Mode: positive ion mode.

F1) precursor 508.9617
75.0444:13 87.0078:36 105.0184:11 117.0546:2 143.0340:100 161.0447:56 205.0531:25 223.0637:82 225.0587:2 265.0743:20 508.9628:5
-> Fragments with one fitting formula: 161.0447 C6H9O5+, 143.0340 C6H7O4+, 105.0184 C3H5O4+, 87.0078 C3H3O3+, 75.0444 C3H7O2+. Eluted at 395 s.

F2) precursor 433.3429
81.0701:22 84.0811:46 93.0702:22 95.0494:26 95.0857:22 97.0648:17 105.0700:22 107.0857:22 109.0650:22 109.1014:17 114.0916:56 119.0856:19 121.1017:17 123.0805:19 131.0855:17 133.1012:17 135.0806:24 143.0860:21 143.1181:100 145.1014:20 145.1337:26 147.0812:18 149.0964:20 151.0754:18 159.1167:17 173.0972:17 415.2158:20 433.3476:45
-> Ion formula probably C26H45N2O3+. Estimated probability 0.64. Eluted at 418 s.
Fragment ions: m/z 81.0701 C6H9+ | m/z 84.0811 C5H10N+ | m/z 93.0702 C7H9+ | m/z 95.0494 C6H7O+ | m/z 95.0857 C7H11+ | m/z 97.0648 C6H9O+ | m/z 105.0700 C8H9+ | m/z 107.0857 C8H11+ | m/z 109.0650 C7H9O+ | m/z 109.1014 C8H13+ | m/z 114.0916 C6H12NO+ | m/z 119.0856 C9H11+ | m/z 121.1017 C9H13+ | m/z 123.0805 C8H11O+ | m/z 131.0855 C10H11+ | m/z 135.0806 C9H11O+ | m/z 143.0860 C11H11+ | m/z 143.1181 C7H15N2O+ | m/z 145.1337 C7H17N2O+ | m/z 147.0812 C10H11O+ | m/z 149.0964 C10H13O+ | m/z 151.0754 C9H11O2+ | m/z 159.1167 C12H15+ | m/z 173.0972 C12H13O+ | m/z 433.3476 C26H45N2O3+ (precursor)

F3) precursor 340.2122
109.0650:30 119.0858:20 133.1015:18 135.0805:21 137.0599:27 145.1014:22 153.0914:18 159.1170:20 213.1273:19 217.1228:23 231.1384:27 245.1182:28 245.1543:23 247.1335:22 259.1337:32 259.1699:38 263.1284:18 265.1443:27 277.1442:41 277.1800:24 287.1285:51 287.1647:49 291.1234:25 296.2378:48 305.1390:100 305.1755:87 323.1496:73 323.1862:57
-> Ion C18H30NO5+, likely [M+NH4]+ of C18H26O5; structure open. Estimated probability 0.96. Eluted at 414 s.
Fragment ions: m/z 109.0650 C7H9O+ | m/z 119.0858 C9H11+ | m/z 135.0805 C9H11O+ | m/z 137.0599 C8H9O2+ | m/z 153.0914 C9H13O2+ | m/z 159.1170 C12H15+ | m/z 213.1273 C15H17O+ | m/z 231.1384 C15H19O2+ | m/z 245.1182 C15H17O3+ (loss of C3H13NO2) | m/z 245.1543 C16H21O2+ (loss of C2H9NO3) | m/z 247.1335 C15H19O3+ (loss of C3H11NO2) | m/z 259.1337 C16H19O3+ (loss of C2H11NO2) | m/z 259.1699 C17H23O2+ (loss of CH7NO3) | m/z 263.1284 C15H19O4+ (loss of C3H11NO) | m/z 265.1443 C15H21O4+ (loss of C3H9NO) | m/z 277.1442 C16H21O4+ (loss of C2H9NO) | m/z 277.1800 C17H25O3+ (loss of CH5NO2) | m/z 287.1647 C18H23O3+ (loss of 2 H2O + NH3) | m/z 305.1755 C18H25O4+ (loss of H2O + NH3) | m/z 323.1862 C18H27O5+ (loss of NH3)

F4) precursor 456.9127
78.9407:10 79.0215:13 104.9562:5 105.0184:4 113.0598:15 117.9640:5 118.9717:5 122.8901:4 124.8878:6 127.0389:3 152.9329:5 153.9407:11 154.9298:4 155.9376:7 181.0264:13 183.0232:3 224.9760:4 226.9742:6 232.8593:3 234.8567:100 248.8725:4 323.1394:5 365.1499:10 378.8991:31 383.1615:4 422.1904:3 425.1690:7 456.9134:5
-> Likely inorganic or metal-containing ion. Estimated probability 0.80. Eluted at 395 s.

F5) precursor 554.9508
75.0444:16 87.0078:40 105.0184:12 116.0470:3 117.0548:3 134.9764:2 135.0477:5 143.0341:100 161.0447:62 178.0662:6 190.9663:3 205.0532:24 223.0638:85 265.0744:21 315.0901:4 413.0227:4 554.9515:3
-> Fragments with one fitting formula: 161.0447 C6H9O5+, 143.0341 C6H7O4+, 105.0184 C3H5O4+, 87.0078 C3H3O3+, 75.0444 C3H7O2+. Eluted at 415 s.

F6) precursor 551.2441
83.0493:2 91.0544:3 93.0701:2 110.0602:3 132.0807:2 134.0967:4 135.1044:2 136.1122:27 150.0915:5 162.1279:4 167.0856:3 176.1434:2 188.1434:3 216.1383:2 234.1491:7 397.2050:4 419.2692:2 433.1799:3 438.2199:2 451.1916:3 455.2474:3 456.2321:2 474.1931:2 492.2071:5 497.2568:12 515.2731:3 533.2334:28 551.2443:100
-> Neutral losses: H2O to 533.2334. Fragments with one fitting formula: 162.1279 C11H16N+, 150.0915 C9H12NO+, 136.1122 C9H14N+, 134.0967 C9H12N+, 132.0807 C9H10N+, 110.0602 C6H8NO+, 93.0701 C7H9+, 91.0544 C7H7+, 83.0493 C5H7O+. Eluted at 426 s.

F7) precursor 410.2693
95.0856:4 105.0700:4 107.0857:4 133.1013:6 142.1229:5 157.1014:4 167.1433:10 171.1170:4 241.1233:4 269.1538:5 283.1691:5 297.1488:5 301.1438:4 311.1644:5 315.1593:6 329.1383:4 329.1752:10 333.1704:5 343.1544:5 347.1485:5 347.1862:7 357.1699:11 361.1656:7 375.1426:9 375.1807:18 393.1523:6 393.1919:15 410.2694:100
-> Ion formula probably C26H36NO3+. This scan alone may not settle the call. Eluted at 410 s.

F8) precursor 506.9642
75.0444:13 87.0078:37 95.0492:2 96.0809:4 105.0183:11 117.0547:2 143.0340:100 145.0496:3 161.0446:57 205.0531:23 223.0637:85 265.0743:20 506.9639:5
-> Fragments with one fitting formula: 161.0446 C6H9O5+, 143.0340 C6H7O4+, 105.0183 C3H5O4+, 87.0078 C3H3O3+, 75.0444 C3H7O2+. Eluted at 395 s.

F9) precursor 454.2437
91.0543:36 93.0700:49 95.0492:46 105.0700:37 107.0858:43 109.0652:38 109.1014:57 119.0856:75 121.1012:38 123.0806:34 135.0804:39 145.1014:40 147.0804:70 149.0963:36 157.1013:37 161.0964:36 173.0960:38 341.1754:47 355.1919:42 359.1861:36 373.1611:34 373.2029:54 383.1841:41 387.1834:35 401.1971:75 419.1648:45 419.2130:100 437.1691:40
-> Composition C23H36NO8+; not identified further. Estimated probability 0.99. Eluted at 428 s.
Fragment ions: m/z 91.0543 C7H7+ | m/z 93.0700 C7H9+ | m/z 95.0492 C6H7O+ | m/z 105.0700 C8H9+ | m/z 107.0858 C8H11+ | m/z 109.0652 C7H9O+ | m/z 109.1014 C8H13+ | m/z 119.0856 C9H11+ | m/z 121.1012 C9H13+ | m/z 123.0806 C8H11O+ | m/z 135.0804 C9H11O+ | m/z 147.0804 C10H11O+ | m/z 149.0963 C10H13O+ | m/z 157.1013 C12H13+ | m/z 161.0964 C11H13O+ | m/z 173.0960 C12H13O+ | m/z 341.1754 C21H25O4+ | m/z 359.1861 C21H27O5+ (loss of C2H9NO3) | m/z 401.1971 C23H29O6+ (loss of 2 H2O + NH3)

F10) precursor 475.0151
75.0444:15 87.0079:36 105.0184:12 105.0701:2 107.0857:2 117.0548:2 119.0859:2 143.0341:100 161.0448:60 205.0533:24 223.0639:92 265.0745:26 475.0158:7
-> Likely metal adduct ion. Estimated probability 0.73. Eluted at 417 s.

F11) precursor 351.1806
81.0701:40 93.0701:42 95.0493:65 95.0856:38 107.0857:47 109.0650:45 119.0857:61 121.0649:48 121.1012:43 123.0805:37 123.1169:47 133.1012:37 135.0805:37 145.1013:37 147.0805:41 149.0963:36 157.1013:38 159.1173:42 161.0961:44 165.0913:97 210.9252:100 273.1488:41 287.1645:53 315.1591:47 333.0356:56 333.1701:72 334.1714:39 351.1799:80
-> Ion C19H27O6+, likely [M+H]+ of C19H26O6; structure open. Estimated probability 0.87. Eluted at 408 s.
Fragment ions: m/z 81.0701 C6H9+ | m/z 93.0701 C7H9+ | m/z 95.0493 C6H7O+ | m/z 95.0856 C7H11+ | m/z 107.0857 C8H11+ | m/z 109.0650 C7H9O+ | m/z 119.0857 C9H11+ | m/z 121.0649 C8H9O+ | m/z 121.1012 C9H13+ | m/z 123.0805 C8H11O+ | m/z 123.1169 C9H15+ | m/z 135.0805 C9H11O+ | m/z 147.0805 C10H11O+ | m/z 149.0963 C10H13O+ | m/z 157.1013 C12H13+ | m/z 159.1173 C12H15+ | m/z 161.0961 C11H13O+ | m/z 165.0913 C10H13O2+ | m/z 273.1488 C17H21O3+ (loss of C2H6O3) | m/z 287.1645 C18H23O3+ (loss of CH2O2 + H2O) | m/z 315.1591 C19H23O4+ (loss of 2 H2O) | m/z 333.1701 C19H25O5+ (loss of H2O) | m/z 351.1799 C19H27O6+ (precursor)

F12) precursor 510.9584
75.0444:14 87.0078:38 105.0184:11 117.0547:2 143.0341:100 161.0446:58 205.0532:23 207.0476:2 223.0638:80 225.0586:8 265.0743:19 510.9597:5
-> Fragments with one fitting formula: 161.0446 C6H9O5+, 143.0341 C6H7O4+, 105.0184 C3H5O4+, 87.0078 C3H3O3+, 75.0444 C3H7O2+. Eluted at 396 s.

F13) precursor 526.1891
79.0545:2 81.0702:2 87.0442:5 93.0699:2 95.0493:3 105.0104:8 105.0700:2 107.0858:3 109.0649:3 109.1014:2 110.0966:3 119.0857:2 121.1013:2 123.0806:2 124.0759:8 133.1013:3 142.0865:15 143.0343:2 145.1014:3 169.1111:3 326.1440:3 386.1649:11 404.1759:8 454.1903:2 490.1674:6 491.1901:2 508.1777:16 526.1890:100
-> Neutral losses: H2O to 508.1777, 2 H2O to 490.1674. Fragments with one fitting formula: 143.0343 C6H7O4+, 142.0865 C7H12NO2+, 124.0759 C7H10NO+, 123.0806 C8H11O+, 121.1013 C9H13+, 119.0857 C9H11+, 110.0966 C7H12N+, 109.1014 C8H13+, 109.0649 C7H9O+, 107.0858 C8H11+, 105.0700 C8H9+, 95.0493 C6H7O+, 93.0699 C7H9+, 87.0442 C4H7O2+, 81.0702 C6H9+, 79.0545 C6H7+. Formula candidates: C31H29ClN3O3+, score 0.10. Eluted at 400 s.

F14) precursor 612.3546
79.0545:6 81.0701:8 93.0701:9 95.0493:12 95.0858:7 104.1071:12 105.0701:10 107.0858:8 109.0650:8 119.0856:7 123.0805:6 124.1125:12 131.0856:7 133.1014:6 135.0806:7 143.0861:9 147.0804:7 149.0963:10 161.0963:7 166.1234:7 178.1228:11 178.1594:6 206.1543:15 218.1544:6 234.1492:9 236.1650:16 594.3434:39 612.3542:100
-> Neutral losses: H2O to 594.3434. Formula candidates: C35H50NO8+, score 0.77. The first would be C35H49NO8 as [M+H]+. Under C35H50NO8+: main product ions: 594.3434 C35H48NO7+, 236.1650 C14H22NO2+, 234.1492 C14H20NO2+, 218.1544 C14H20NO+, 206.1543 C13H20NO+, 178.1594 C12H20N+, 178.1228 C11H16NO+, 166.1234 C10H16NO+, 161.0963 C11H13O+, 149.0963 C10H13O+, 147.0804 C10H11O+, 143.0861 C11H11+, 135.0806 C9H11O+, 131.0856 C10H11+, 124.1125 C8H14N+, 123.0805 C8H11O+, 119.0856 C9H11+, 109.0650 C7H9O+, 107.0858 C8H11+, 105.0701 C8H9+, 104.1071 C5H14NO+, 95.0858 C7H11+, 95.0493 C6H7O+, 93.0701 C7H9+, 81.0701 C6H9+, 79.0545 C6H7+. Eluted at 405 s.

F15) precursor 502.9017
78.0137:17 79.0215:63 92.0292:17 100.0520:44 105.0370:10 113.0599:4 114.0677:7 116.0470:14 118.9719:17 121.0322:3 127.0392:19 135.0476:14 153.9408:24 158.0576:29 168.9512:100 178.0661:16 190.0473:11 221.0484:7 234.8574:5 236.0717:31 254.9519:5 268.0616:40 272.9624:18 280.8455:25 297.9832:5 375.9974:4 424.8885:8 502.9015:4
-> Formula candidates: C10H13BrKN2O12S+, score 0.59. The first would be C10H13BrN2O12S as [M+K]+. Under C10H13BrKN2O12S+: fragments: 234.8574 C2HBrKN2O2S+, 221.0484 C8H13O5S+, 135.0476 C5H11O2S+, 127.0392 C6H7O3+, 113.0599 C6H9O2+, 105.0370 C4H9OS+, 79.0215 C2H7OS+. Eluted at 413 s.

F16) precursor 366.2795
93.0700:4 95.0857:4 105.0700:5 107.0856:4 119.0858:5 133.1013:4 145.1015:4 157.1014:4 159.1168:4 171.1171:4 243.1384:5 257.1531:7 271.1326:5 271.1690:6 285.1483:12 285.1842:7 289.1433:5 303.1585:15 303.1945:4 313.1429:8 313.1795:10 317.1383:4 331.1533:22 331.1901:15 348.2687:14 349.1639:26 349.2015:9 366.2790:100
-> Neutral losses: H2O to 348.2687. Fragments with one fitting formula: 171.1171 C13H15+, 159.1168 C12H15+, 157.1014 C12H13+, 119.0858 C9H11+, 107.0856 C8H11+, 105.0700 C8H9+, 95.0857 C7H11+, 93.0700 C7H9+. Eluted at 427 s.

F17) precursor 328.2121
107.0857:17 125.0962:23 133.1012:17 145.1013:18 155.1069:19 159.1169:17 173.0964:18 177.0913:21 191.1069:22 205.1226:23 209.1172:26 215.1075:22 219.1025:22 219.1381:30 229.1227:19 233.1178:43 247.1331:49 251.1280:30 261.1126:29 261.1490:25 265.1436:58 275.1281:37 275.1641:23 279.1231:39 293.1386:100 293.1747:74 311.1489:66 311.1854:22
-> Ion C17H30NO5+, likely [M+NH4]+ of C17H26O5; structure open. Estimated probability 0.94. Eluted at 392 s.
Fragment ions: m/z 107.0857 C8H11+ | m/z 125.0962 C8H13O+ | m/z 155.1069 C9H15O2+ | m/z 159.1169 C12H15+ | m/z 173.0964 C12H13O+ | m/z 177.0913 C11H13O2+ | m/z 209.1172 C12H17O3+ | m/z 215.1075 C14H15O2+ | m/z 219.1381 C14H19O2+ | m/z 229.1227 C15H17O2+ (loss of C2H13NO3) | m/z 233.1178 C14H17O3+ (loss of C3H13NO2) | m/z 247.1331 C15H19O3+ (loss of C2H11NO2) | m/z 251.1280 C14H19O4+ (loss of C3H11NO) | m/z 261.1490 C16H21O3+ (loss of CH9NO2) | m/z 265.1436 C15H21O4+ (loss of C2H9NO) | m/z 275.1641 C17H23O3+ (loss of 2 H2O + NH3) | m/z 293.1747 C17H25O4+ (loss of H2O + NH3) | m/z 311.1854 C17H27O5+ (loss of NH3)

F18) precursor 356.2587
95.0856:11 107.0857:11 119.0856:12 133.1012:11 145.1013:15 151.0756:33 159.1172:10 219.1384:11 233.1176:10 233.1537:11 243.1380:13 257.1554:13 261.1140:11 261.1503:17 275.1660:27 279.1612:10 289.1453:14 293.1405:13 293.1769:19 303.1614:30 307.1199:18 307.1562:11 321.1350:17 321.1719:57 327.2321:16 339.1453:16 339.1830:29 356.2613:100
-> Fragments with one fitting formula: 159.1172 C12H15+, 151.0756 C9H11O2+, 119.0856 C9H11+, 107.0857 C8H11+, 95.0856 C7H11+. Eluted at 410 s.

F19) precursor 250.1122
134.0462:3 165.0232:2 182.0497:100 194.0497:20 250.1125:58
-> [M+H]+ of C11H15N5S; best candidate, uncertain: N-(3-methylbut-2-enyl)-2-methylsulfanyl-7H-purin-6-amine, CSc1nc(NCC=C(C)C)c2[nH]cnc2n1. Estimated probability 0.61. Eluted at 418 s.
Fragment ions: m/z 182.0497 C6H8N5S+ (loss of C5H8) | m/z 194.0497 C7H8N5S+ (loss of C4H8) | m/z 250.1125 C11H16N5S+ (precursor)
Chance of each structure for C11H15N5S [M+H]+: N-(3-methylbut-2-enyl)-2-methylsulfanyl-7H-purin-6-amine, CSc1nc(NCC=C(C)C)c2[nH]cnc2n1 61% | something else 39%

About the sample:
Source given for the study: Ocean Environmental Samples
Acquired on: Q Exactive
Method: Q Exactive LC-MS
Study: 220420 PlumesBlooms EnvMetabOrbi
Repository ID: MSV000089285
